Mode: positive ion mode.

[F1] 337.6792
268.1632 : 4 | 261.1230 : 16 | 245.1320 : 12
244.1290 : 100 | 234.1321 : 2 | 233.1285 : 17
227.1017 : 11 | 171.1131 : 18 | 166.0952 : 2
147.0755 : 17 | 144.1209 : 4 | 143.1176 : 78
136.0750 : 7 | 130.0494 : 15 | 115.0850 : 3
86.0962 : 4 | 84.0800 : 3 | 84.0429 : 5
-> Small ions: 130.0494 C5H8NO3+. No formula scored well. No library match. Eluted at 139 s.

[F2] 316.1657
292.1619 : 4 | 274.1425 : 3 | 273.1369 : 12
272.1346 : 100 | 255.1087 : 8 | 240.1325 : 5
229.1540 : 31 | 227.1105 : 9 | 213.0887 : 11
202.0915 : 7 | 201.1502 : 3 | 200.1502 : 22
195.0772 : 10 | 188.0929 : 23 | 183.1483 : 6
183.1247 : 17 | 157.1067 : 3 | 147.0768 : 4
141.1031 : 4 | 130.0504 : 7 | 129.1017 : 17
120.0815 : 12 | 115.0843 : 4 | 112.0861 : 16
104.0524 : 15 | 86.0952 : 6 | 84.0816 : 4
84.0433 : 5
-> Small ions: 120.0815 C8H10N+, 86.0952 C5H12N+. No formula scored well. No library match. Eluted at 139 s.

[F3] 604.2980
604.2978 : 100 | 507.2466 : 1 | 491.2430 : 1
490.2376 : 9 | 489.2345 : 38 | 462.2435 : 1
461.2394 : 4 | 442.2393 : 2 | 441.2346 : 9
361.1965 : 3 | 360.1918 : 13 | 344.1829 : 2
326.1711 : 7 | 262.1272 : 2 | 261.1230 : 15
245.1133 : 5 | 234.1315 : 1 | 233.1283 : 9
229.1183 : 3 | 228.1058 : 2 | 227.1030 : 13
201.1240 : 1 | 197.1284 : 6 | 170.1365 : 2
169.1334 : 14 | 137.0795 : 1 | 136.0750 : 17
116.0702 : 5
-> [M+H]+ of C29H41N5O9; probably beta-casochemotide-1, CC(C)C(NC(=O)C1CCCN1C(=O)C(N)Cc1ccc(O)cc1)C(=O)NC(CCC(=O)O)C(=O)N1CCCC1C(=O)O or a near isomer. Likely class: Polypeptides. Estimated probability 0.77. Eluted at 143 s.
Peak formulas, by exact mass: 604.2978 precursor | 489.2345 C24H33N4O7+ | 360.1918 C19H26N3O4+ | 326.1711 C15H24N3O5+ | 261.1230 C14H17N2O3+ | 245.1133 C10H17N2O5+ | 233.1283 C13H17N2O2+ | 229.1183 C10H17N2O4+ | 227.1030 C10H15N2O4+ | 197.1284 C10H17N2O2+ | 169.1334 C9H17N2O+ | 136.0750 C8H10NO+ | 116.0702 C5H10NO2+
Candidates for C29H41N5O9 [M+H]+, with the chance of each: beta-casochemotide-1, CC(C)C(NC(=O)C1CCCN1C(=O)C(N)Cc1ccc(O)cc1)C(=O)NC(CCC(=O)O)C(=O)N1CCCC1C(=O)O: 0.77 | other: 0.23

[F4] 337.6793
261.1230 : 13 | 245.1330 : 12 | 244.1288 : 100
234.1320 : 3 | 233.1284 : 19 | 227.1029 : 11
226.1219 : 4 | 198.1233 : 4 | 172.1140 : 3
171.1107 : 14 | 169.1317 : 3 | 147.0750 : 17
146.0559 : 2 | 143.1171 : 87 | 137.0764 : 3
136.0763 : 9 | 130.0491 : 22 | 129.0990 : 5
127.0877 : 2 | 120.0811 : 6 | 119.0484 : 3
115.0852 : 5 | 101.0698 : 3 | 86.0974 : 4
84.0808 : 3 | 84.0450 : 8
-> Small ions: 136.0763 C8H10NO+, 130.0491 C5H8NO3+, 120.0811 C8H10N+, 84.0450 C4H6NO+. No formula scored well. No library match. Eluted at 140 s.

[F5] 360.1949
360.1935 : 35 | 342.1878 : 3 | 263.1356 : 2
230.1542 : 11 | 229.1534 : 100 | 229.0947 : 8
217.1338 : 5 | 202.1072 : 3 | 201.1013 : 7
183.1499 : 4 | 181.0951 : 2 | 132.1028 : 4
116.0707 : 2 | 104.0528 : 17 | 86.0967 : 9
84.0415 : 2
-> C16H30N3O4S+; most likely C16H29N3O4S as [M+H]+. No structure assigned. Estimated probability 0.92. Eluted at 143 s.
Peak formulas, by exact mass: 360.1935 precursor | 229.1534 C11H21N2O3+ | 217.1338 C13H17N2O+ | 104.0528 C4H10NS+ | 86.0967 C5H12N+
Candidates for C16H29N3O4S [M+H]+, with the chance of each: Met-Pro-Ile, CCC(C)C(NC(=O)C1CCCN1C(=O)C(N)CCSC)C(=O)O: 0.26 | Met-Pro-Leu, CSCCC(N)C(=O)N1CCCC1C(=O)NC(CC(C)C)C(=O)O: 0.21 | other: 0.53

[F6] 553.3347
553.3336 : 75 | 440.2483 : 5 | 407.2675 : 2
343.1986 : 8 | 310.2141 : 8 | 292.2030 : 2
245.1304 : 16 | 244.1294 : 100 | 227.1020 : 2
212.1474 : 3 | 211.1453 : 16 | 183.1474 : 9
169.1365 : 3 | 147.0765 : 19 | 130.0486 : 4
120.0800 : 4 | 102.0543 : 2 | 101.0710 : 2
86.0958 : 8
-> Tentatively CC(C)CC(N)C(=O)N1CCCC1C(=O)NC(C(=O)N1CCCC1C(=O)NC(CCC(N)=O)C(=O)O)C(C)C or a related isomer (C26H44N6O7, [M+H]+). Estimated probability 0.52. Eluted at 143 s.
Peak formulas, by exact mass: 553.3336 precursor | 440.2483 C20H34N5O6+ | 244.1294 C10H18N3O4+ | 147.0765 C5H11N2O3+ | 130.0486 C5H8NO3+ | 120.0800 C8H10N+ | 86.0958 C5H12N+
Candidates for C26H44N6O7 [M+H]+, with the chance of each: CC(C)CC(N)C(=O)N1CCCC1C(=O)NC(C(=O)N1CCCC1C(=O)NC(CCC(N)=O)C(=O)O)C(C)C: 0.52 | CCC(C)C(N)C(=O)N1CCCC1C(=O)NC(C(=O)N1CCCC1C(=O)NC(CCC(N)=O)C(=O)O)C(C)C (in silico): 0.07 | other: 0.41

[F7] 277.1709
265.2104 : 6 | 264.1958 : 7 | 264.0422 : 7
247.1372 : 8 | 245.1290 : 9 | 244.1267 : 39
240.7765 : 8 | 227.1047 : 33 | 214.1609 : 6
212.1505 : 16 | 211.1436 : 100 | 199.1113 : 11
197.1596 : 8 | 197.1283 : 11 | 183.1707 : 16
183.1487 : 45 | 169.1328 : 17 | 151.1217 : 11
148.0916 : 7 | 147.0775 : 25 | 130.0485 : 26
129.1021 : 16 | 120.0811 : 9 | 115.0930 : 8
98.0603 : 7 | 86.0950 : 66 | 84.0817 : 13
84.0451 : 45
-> Small ions: 120.0811 C8H10N+, 98.0603 C5H8NO+, 86.0950 C5H12N+, 84.0817 C5H10N+, 84.0451 C4H6NO+. No formula scored well. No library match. Eluted at 143 s.

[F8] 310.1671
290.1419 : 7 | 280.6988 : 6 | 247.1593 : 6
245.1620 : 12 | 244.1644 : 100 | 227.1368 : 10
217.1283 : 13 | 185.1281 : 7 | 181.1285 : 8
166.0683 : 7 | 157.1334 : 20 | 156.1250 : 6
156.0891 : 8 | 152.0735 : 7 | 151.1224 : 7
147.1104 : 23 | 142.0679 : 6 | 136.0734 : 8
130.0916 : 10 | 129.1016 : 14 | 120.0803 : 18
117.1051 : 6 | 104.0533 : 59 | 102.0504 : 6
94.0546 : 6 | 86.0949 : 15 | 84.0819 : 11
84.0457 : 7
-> Small ions: 151.1224 C9H15N2+, 120.0803 C8H10N+, 86.0949 C5H12N+. No formula scored well. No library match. Eluted at 143 s.

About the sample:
Source given for the study: Homo sapiens
Mass spectrometer: maXis
Medium: reinforced clostridial medium
Method: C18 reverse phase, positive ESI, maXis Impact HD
Setting: aerobic
Strain: Enterococcus faecalis TUSoD Ef11
Material: culture supernatant
Extract: SPE, 100% methanol elution
Study: HMP cultures full set
